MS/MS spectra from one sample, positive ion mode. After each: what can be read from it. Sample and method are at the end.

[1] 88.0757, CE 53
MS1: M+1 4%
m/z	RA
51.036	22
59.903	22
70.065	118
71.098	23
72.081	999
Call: Ion formula C4H10NO+; adduct and structure open. tR 23.4 min.

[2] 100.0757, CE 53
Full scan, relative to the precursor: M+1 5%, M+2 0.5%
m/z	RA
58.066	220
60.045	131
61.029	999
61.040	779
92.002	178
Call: Tentative composition C5H10NO+. Much of the strong signal is not assigned to this ion. tR 22.3 min.

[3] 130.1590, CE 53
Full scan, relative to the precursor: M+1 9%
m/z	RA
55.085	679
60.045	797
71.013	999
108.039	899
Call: Tentative composition C8H20N+. Much of the strong signal is not assigned to this ion. tR 21.1 min.

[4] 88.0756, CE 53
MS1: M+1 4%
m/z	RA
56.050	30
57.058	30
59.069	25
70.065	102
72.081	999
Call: C4H10NO+; most likely C4H9NO as [M+H]+. No structure assigned. tR 23.8 min.

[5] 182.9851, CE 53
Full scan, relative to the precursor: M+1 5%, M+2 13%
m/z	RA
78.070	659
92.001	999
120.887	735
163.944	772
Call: Reads as inorganic or metal-containing ion. This scan alone may not settle the call. (p = 0.78). tR 22.9 min.

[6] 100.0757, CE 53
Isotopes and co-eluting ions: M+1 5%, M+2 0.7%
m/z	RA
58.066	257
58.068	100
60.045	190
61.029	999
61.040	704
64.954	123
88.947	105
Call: Tentative composition C5H10NO+. Much of the strong signal is not assigned to this ion. tR 21.6 min.

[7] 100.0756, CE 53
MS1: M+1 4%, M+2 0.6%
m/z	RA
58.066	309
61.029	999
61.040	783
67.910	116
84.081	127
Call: Tentative composition C5H10NO+. This scan alone may not settle the call. Much of the strong signal is not assigned to this ion. tR 21.6 min.

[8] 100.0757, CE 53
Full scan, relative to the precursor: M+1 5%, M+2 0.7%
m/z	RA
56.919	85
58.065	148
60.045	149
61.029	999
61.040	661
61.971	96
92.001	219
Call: Tentative composition C5H10NO+. Much of the strong signal is not assigned to this ion. tR 21.9 min.

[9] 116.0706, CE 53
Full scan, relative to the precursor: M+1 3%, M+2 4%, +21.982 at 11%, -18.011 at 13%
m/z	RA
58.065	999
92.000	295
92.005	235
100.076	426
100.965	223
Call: C5H10NO2+; most likely C5H9NO2 as [M+H]+. No structure assigned. tR 21.7 min.

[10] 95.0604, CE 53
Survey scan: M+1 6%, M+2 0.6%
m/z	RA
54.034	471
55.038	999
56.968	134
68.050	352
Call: Ion formula C5H7N2+; adduct and structure open. Much of the strong signal is not assigned to this ion. tR 23.5 min.

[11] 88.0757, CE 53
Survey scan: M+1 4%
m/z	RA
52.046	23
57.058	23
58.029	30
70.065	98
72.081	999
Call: Ion formula C4H10NO+; adduct and structure open. tR 22.7 min.

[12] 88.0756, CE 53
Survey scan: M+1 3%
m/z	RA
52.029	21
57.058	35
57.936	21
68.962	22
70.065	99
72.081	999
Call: Ion formula C4H10NO+; adduct and structure open. tR 21.2 min.

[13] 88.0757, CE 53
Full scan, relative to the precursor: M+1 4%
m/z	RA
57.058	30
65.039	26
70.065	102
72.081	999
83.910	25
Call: C4H10NO+; most likely C4H9NO as [M+H]+. No structure assigned. tR 23.1 min.

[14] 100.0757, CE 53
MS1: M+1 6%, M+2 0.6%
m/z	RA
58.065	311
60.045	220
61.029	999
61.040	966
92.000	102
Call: Tentative composition C5H10NO+. Much of the strong signal is not assigned to this ion. tR 22.7 min.

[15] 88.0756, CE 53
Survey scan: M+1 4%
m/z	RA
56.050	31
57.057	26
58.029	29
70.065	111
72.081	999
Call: C4H10NO+; most likely C4H9NO as [M+H]+. No structure assigned. tR 21.6 min.

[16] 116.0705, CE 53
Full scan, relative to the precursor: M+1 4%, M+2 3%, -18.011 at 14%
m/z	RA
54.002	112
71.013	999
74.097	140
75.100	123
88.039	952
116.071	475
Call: C5H10NO2+; most likely C5H9NO2 as [M+H]+. No structure assigned. (p = 0.90). tR 21.2 min.
Annotated peaks: 71.013: C3H3O2+ (C2H7N lost); 88.039: C3H6NO2+ (C2H4 lost); 116.071: precursor
Possible structures for C5H9NO2 [M+H]+ (probability): 0.12 3-ethoxyprop-2-enamide, CCOC=CC(N)=O; 0.88 none of these

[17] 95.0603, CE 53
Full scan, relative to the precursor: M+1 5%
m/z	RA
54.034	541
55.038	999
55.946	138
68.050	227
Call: Ion formula C5H7N2+; adduct and structure open. Much of the strong signal is not assigned to this ion. tR 21.3 min.

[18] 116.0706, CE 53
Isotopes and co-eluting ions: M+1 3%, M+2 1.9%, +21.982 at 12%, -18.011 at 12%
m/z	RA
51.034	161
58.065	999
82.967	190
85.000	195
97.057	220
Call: C5H10NO2+; most likely C5H9NO2 as [M+H]+. No structure assigned. (p = 0.73). tR 21.3 min.
Annotated peaks: 58.065: C3H8N+ (C2H2O2 lost)

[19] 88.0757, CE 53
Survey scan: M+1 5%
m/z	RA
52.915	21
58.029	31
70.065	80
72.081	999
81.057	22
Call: Ion formula C4H10NO+; adduct and structure open. tR 20.9 min.

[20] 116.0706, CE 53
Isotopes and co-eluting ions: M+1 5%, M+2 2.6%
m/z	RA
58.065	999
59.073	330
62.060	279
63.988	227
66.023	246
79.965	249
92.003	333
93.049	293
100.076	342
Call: Tentative composition C5H10NO2+. tR 22.0 min.

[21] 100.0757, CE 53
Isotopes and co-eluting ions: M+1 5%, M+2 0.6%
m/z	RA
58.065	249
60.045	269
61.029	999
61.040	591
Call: Ion formula C5H10NO+; adduct and structure open. This scan alone may not settle the call. Much of the strong signal is not assigned to this ion. tR 23.1 min.

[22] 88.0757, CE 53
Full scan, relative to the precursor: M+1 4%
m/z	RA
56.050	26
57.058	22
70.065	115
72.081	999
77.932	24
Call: C4H10NO+; most likely C4H9NO as [M+H]+. No structure assigned. tR 21.1 min.

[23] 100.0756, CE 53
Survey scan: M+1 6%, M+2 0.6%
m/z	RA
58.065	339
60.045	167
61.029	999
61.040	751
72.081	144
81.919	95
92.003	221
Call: Tentative composition C5H10NO+. Much of the strong signal is not assigned to this ion. tR 21.2 min.

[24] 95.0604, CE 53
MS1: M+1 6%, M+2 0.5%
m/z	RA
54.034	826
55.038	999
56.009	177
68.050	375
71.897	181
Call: Ion formula C5H7N2+; adduct and structure open. Much of the strong signal is not assigned to this ion. tR 22.0 min.

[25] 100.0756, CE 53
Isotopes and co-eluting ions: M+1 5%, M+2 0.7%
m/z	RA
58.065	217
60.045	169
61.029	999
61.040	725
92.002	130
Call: Tentative composition C5H10NO+. Much of the strong signal is not assigned to this ion. tR 23.4 min.

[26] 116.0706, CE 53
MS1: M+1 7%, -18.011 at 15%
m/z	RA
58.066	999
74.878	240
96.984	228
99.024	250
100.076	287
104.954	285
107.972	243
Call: Ion formula C5H10NO2+; adduct and structure open. tR 22.4 min.

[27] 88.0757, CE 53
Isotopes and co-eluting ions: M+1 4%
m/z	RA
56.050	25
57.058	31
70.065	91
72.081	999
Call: Ion formula C4H10NO+; adduct and structure open. tR 21.5 min.

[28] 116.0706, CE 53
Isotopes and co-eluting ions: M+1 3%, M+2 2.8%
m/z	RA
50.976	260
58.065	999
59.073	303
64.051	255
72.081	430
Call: C5H10NO2+; most likely C5H9NO2 as [M+H]+. No structure assigned. (p = 0.73). tR 20.9 min.
Annotated peaks: 58.065: C3H8N+ (C2H2O2 lost); 72.081: C4H10N+ (CO2 lost)

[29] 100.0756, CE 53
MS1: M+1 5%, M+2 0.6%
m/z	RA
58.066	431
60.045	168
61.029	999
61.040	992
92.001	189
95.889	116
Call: Tentative composition C5H10NO+. Much of the strong signal is not assigned to this ion. tR 22.1 min.

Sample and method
Acquired on: Thermo Q Exactive Orbitrap
Run type: blank
Project: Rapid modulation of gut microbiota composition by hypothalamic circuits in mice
